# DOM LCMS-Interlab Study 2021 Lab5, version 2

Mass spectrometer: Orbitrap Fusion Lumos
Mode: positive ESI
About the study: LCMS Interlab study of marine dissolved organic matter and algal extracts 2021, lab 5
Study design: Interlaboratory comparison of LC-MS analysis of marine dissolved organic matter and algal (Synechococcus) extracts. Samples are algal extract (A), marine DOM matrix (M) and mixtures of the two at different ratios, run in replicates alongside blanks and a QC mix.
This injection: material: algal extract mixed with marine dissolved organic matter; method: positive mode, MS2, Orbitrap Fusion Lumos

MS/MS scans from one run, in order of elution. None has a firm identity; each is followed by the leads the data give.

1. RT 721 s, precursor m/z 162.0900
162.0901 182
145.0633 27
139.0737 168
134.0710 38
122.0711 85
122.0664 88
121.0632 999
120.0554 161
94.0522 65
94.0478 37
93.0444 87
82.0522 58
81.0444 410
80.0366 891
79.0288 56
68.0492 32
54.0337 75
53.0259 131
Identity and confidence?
Fragments with one fitting formula: 122.0711 C6H8N3+, 120.0554 C6H6N3+, 93.0444 C5H5N2+, 54.0337 C3H4N+. No confident formula. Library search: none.

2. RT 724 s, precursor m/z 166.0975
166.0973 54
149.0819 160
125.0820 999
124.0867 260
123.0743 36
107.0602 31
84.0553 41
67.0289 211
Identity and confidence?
Best ion formula, uncertain: C8H12N3O+. The call may need more than this one scan. Some main peaks are unassigned, so the spectrum may be mixed.

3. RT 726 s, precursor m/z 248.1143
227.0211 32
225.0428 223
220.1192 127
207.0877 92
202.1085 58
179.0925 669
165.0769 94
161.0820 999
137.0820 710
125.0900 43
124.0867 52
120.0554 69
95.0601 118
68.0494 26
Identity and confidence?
Best ion formula, uncertain: C11H14N5O2+.
Assigned peaks: 95.0601 C5H7N2+; 120.0554 C6H6N3+; 124.0867 C6H10N3+; 137.0820 C6H9N4+; 161.0820 C8H9N4+ (loss of C3H5NO2); 165.0769 C7H9N4O+ (loss of C4H5NO); 179.0925 C8H11N4O+ (loss of C3H3NO); 202.1085 C10H12N5+ (loss of CH2O2); 207.0877 C9H11N4O2+ (loss of C2H3N); 220.1192 C10H14N5O+ (loss of CO)

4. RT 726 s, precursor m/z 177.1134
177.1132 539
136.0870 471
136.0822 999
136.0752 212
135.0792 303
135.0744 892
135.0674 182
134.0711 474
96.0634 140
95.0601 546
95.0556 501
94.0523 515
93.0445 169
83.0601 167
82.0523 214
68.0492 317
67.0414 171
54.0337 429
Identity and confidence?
Best ion formula, uncertain: C9H13N4+.
Assigned peaks: 54.0337 C3H4N+; 68.0492 C4H6N+; 83.0601 C4H7N2+ (loss of C5H6N2); 93.0445 C5H5N2+ (loss of C4H8N2); 94.0523 C5H6N2+•; 95.0601 C5H7N2+ (loss of C4H6N2); 134.0711 C7H8N3+ (loss of C2H5N); 135.0792 C7H9N3+•; 136.0870 C7H10N3+ (loss of C2H3N); 177.1132 C9H13N4+ precursor

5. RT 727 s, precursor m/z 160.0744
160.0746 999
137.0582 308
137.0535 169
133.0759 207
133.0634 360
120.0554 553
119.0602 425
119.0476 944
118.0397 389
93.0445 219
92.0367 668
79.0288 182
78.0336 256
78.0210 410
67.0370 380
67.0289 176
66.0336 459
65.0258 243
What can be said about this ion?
Precursor loses HCN to 133.0634. Fragments with one fitting formula: 120.0554 C6H6N3+, 119.0602 C7H7N2+, 118.0397 C6H4N3+, 93.0445 C5H5N2+, 78.0336 C5H4N+, 66.0336 C4H4N+. No confident formula. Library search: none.

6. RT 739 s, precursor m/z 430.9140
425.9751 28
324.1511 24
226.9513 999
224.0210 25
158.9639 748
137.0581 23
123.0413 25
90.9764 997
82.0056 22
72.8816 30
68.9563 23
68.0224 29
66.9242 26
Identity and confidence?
Probably not a sample metabolite as such: salt cluster ion, C6H6O12Na7+.

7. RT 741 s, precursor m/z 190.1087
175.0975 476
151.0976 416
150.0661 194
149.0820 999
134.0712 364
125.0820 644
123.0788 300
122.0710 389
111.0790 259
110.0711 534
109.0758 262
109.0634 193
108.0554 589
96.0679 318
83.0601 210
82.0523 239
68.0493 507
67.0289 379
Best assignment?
Ion formula C9H12N5+; adduct and structure open. This scan alone may not settle the call.
Assigned peaks: 67.0289 C3H3N2+; 68.0493 C4H6N+; 83.0601 C4H7N2+; 108.0554 C5H6N3+ (loss of C4H6N2); 109.0634 C5H7N3+•; 109.0758 C6H9N2+ (loss of C3H3N3); 110.0711 C5H8N3+ (loss of C4H4N2); 122.0710 C6H8N3+ (loss of C3H4N2); 123.0788 C6H9N3+•; 125.0820 C5H9N4+ (loss of C4H3N); 134.0712 C7H8N3+ (loss of C2H4N2); 149.0820 C7H9N4+ (loss of C2H3N); 151.0976 C7H11N4+ (loss of C2HN)

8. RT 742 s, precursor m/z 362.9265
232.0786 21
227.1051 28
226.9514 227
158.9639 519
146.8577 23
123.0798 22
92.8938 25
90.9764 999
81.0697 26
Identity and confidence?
Likely inorganic or metal-containing ion.
